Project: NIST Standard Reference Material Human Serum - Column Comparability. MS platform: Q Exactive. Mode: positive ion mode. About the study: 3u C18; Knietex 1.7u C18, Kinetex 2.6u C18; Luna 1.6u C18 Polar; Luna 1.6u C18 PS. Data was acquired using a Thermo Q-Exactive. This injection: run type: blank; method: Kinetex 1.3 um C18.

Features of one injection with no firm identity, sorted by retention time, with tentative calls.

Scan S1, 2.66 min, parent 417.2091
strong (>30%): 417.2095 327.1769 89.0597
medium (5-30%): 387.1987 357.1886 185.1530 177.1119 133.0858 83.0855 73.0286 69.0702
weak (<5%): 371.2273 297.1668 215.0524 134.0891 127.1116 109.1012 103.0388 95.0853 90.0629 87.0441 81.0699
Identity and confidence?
Best ion formula, uncertain: C18H34NaO9+. Another ion of the same compound would help confirm this. Confidence 0.65.
Peak assignments: 417.2095 = precursor; 387.1987 = C17H32NaO8+ (CH2O lost); 357.1886 = C16H30NaO7+ (C2H4O2 lost); 327.1769 = C15H28NaO6+ (C3H6O3 lost); 297.1668 = C14H26NaO5+ (C4H8O4 lost); 215.0524 = C7H12NaO6+; 185.1530 = C11H21O2+; 177.1119 = C8H17O4+; 133.0858 = C6H13O3+; 127.1116 = C8H15O+; 109.1012 = C8H13+; 103.0388 = C4H7O3+; 95.0853 = C7H11+; 89.0597 = C4H9O2+; 87.0441 = C4H7O2+; 83.0855 = C6H11+; 81.0699 = C6H9+; 73.0286 = C3H5O2+; 69.0702 = C5H9+

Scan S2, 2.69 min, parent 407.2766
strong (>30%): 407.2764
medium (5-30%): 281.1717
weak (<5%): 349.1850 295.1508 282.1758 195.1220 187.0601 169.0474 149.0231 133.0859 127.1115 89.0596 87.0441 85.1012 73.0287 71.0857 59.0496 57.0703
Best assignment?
Ion C22H40NaO5+, likely [M+Na]+ of C22H40O5; structure open. Another ion of the same compound would help confirm this. Confidence 0.84.
Peak assignments: 407.2764 = precursor; 295.1508 = C14H24NaO5+ (C8H16 lost); 281.1717 = C14H26NaO4+ (C8H14O lost); 195.1220 = C8H19O5+; 187.0601 = C8H11O5+; 169.0474 = C6H10NaO4+; 127.1115 = C8H15O+; 87.0441 = C4H7O2+; 85.1012 = C6H13+; 73.0287 = C3H5O2+; 71.0857 = C5H11+; 59.0496 = C3H7O+; 57.0703 = C4H9+

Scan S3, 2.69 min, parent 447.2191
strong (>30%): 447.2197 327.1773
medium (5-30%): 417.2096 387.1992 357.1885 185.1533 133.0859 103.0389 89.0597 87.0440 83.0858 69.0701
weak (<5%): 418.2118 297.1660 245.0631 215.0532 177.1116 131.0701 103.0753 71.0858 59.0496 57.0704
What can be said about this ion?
Ion C19H36NaO10+, likely [M+Na]+ of C19H36O10; structure open. Another ion of the same compound would help confirm this. Confidence 0.76.
Peak assignments: 447.2197 = precursor; 417.2096 = C18H34NaO9+ (CH2O lost); 387.1992 = C17H32NaO8+ (C2H4O2 lost); 357.1885 = C16H30NaO7+ (C3H6O3 lost); 327.1773 = C15H28NaO6+ (C4H8O4 lost); 297.1660 = C14H26NaO5+ (C5H10O5 lost); 245.0631 = C8H14NaO7+; 215.0532 = C7H12NaO6+; 185.1533 = C11H21O2+; 177.1116 = C8H17O4+; 133.0859 = C6H13O3+; 131.0701 = C6H11O3+; 103.0753 = C5H11O2+; 103.0389 = C4H7O3+; 89.0597 = C4H9O2+; 87.0440 = C4H7O2+; 83.0858 = C6H11+; 71.0858 = C5H11+; 69.0701 = C5H9+; 59.0496 = C3H7O+; 57.0704 = C4H9+

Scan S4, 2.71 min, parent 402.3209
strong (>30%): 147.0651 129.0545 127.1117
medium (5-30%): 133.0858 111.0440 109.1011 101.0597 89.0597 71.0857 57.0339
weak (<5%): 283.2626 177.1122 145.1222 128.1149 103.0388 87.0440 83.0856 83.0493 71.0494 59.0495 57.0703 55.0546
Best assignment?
Ion C22H44NO5+, likely [M+NH4]+ of C22H40O5; structure open. Confidence 0.89.
Peak assignments: 147.0651 = C6H11O4+; 129.0545 = C6H9O3+; 127.1117 = C8H15O+; 111.0440 = C6H7O2+; 109.1011 = C8H13+; 101.0597 = C5H9O2+; 71.0857 = C5H11+; 71.0494 = C4H7O+; 57.0703 = C4H9+; 57.0339 = C3H5O+

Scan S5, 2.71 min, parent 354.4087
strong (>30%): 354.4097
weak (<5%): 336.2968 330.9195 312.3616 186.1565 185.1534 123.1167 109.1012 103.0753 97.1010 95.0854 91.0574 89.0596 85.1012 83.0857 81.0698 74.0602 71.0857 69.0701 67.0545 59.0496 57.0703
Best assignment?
Best ion formula, uncertain: C24H52N+.

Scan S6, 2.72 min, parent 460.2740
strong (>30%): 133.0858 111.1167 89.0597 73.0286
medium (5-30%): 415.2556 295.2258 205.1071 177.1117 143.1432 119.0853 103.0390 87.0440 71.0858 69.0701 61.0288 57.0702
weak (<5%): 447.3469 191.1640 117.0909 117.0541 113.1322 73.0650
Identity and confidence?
Best ion formula, uncertain: C19H42NO11+. Confidence 0.58.
Ranked candidates for C19H38O11 [M+NH4]+: O=C(O)CCOCCOCCOCCOCCOCCOCCOCCOCCO (14%); O=COCCOCCOCCOCCOCCOCCOCCOCCOCCO (in silico) (5%); something else (81%)
Peak assignments: 295.2258 = C18H31O3+ (CH11NO8 lost); 205.1071 = C9H17O5+; 191.1640 = C10H23O3+; 177.1117 = C8H17O4+; 143.1432 = C9H19O+; 133.0858 = C6H13O3+; 119.0853 = C9H11+; 113.1322 = C8H17+; 111.1167 = C8H15+; 103.0390 = C4H7O3+; 89.0597 = C4H9O2+; 87.0440 = C4H7O2+; 73.0650 = C4H9O+; 73.0286 = C3H5O2+; 71.0858 = C5H11+; 69.0701 = C5H9+; 61.0288 = C2H5O2+; 57.0702 = C4H9+

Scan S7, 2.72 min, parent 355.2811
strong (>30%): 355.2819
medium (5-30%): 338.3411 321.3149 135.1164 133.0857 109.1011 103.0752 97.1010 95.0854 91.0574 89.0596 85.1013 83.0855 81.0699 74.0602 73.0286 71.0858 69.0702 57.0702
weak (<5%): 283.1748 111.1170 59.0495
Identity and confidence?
Ion formula C19H40NaO4+; adduct and structure open. Another ion of the same compound would help confirm this. Confidence 0.98.
Peak assignments: 355.2819 = precursor; 135.1164 = C10H15+; 111.1170 = C8H15+; 109.1011 = C8H13+; 103.0752 = C5H11O2+; 97.1010 = C7H13+; 95.0854 = C7H11+; 85.1013 = C6H13+; 83.0855 = C6H11+; 81.0699 = C6H9+; 73.0286 = C3H5O2+; 71.0858 = C5H11+; 69.0702 = C5H9+; 59.0495 = C3H7O+; 57.0702 = C4H9+

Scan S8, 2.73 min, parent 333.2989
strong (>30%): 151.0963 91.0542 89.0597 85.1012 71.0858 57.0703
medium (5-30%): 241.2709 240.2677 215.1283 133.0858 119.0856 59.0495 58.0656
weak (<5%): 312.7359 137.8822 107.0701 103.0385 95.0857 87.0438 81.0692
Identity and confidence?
Tentatively 2-[2-(2-tridecoxyethoxy)ethoxy]ethanol, CCCCCCCCCCCCCOCCOCCOCCO or a related isomer (C19H40O4, [M+H]+). Class: Organooxygen compounds. Confidence 0.56.
Ranked candidates for C19H40O4 [M+H]+: 2-[2-(2-tridecoxyethoxy)ethoxy]ethanol, CCCCCCCCCCCCCOCCOCCOCCO (56%); 2-[2-[2-(11-methyldodecoxy)ethoxy]ethoxy]ethanol, CC(C)CCCCCCCCCCOCCOCCOCCO (6%); something else (38%)
Peak assignments: 151.0963 = C6H15O4+ (C13H26 lost); 119.0856 = C9H11+; 107.0701 = C4H11O3+; 95.0857 = C7H11+; 91.0542 = C7H7+; 85.1012 = C6H13+; 71.0858 = C5H11+; 59.0495 = C3H7O+; 57.0703 = C4H9+
